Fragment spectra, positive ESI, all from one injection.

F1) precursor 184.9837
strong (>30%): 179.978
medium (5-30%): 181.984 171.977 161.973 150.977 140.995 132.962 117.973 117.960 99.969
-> Reads as inorganic or metal-containing ion. This scan alone may not settle the call. RT = 563 s

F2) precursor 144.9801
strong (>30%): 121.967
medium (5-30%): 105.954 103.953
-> Reads as inorganic or metal-containing ion. This scan alone may not settle the call. RT = 576 s

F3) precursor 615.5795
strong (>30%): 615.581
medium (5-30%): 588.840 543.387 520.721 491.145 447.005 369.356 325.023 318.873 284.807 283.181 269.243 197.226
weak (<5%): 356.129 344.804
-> Best ion formula, uncertain: C38H76N2NaO2+. Another ion of the same compound would help confirm this. RT = 580 s

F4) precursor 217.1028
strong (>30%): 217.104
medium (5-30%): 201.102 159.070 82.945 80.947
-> Reads as inorganic or metal-containing ion. This scan alone may not settle the call. RT = 580 s

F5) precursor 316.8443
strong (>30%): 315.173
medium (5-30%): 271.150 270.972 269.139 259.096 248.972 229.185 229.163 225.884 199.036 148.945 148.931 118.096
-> Reads as inorganic or metal-containing ion. This scan alone may not settle the call. RT = 582 s

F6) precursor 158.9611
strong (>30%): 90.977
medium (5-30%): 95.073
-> Reads as inorganic or metal-containing ion. RT = 583 s

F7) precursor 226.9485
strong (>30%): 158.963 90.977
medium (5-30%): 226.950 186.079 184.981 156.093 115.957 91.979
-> Reads as inorganic or metal-containing ion. This scan alone may not settle the call. RT = 588 s

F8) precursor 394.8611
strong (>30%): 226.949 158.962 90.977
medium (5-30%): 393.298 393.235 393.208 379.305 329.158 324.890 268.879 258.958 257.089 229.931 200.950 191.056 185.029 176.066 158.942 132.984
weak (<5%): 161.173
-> Reads as inorganic or metal-containing ion. This scan alone may not settle the call. RT = 590 s

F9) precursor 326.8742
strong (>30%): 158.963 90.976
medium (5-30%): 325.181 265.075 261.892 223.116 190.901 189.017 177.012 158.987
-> Reads as inorganic or metal-containing ion. RT = 591 s

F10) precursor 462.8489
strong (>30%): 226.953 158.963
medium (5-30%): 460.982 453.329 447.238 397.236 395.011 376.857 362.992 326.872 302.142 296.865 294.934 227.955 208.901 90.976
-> Reads as inorganic or metal-containing ion. This scan alone may not settle the call. RT = 594 s

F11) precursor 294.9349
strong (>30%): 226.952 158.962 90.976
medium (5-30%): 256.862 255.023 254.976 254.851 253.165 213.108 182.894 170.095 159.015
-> Reads as inorganic or metal-containing ion. RT = 594 s

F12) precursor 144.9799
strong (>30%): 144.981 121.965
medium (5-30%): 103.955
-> Reads as inorganic or metal-containing ion. RT = 596 s

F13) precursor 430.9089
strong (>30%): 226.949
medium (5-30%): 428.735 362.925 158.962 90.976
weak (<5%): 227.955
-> Reads as inorganic or metal-containing ion. RT = 596 s

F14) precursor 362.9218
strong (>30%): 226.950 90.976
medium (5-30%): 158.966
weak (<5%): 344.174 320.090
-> Reads as inorganic or metal-containing ion. RT = 597 s

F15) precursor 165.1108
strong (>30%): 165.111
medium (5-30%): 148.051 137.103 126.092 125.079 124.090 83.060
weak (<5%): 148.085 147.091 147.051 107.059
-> Best ion formula, uncertain: C6H14N4Na+. This scan alone may not settle the call. RT = 597 s

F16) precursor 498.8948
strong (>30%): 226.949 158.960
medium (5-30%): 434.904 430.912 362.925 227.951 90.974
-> Reads as inorganic or metal-containing ion. RT = 597 s

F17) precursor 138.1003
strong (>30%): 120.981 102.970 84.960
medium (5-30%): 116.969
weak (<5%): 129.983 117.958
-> Reads as inorganic or metal-containing ion. RT = 598 s

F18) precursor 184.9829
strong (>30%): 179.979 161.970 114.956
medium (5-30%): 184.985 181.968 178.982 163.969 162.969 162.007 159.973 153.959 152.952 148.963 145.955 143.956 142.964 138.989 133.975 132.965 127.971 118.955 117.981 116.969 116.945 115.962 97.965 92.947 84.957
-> Reads as inorganic or metal-containing ion. RT = 600 s

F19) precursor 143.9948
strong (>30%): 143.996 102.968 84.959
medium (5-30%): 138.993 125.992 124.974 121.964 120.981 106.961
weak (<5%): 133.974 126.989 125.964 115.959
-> Reads as inorganic or metal-containing ion. RT = 600 s

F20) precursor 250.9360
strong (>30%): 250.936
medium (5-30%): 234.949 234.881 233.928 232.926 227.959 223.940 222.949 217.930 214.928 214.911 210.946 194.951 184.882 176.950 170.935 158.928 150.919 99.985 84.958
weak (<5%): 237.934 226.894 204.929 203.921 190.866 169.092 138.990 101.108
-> Best ion formula, uncertain: C4H5NaO7PS+. This scan alone may not settle the call. RT = 600 s

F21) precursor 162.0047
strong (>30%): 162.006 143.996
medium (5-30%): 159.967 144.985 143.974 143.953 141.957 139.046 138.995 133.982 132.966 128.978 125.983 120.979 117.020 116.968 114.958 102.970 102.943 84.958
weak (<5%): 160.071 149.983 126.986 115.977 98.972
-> Reads as inorganic or metal-containing ion. This scan alone may not settle the call. RT = 600 s

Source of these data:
Organism or sample type: Homo sapiens
Acquired on: maXis
This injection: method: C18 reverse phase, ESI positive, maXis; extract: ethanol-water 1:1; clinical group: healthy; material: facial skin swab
Study: Shiseido skin samples
Keywords: skin, beauty products
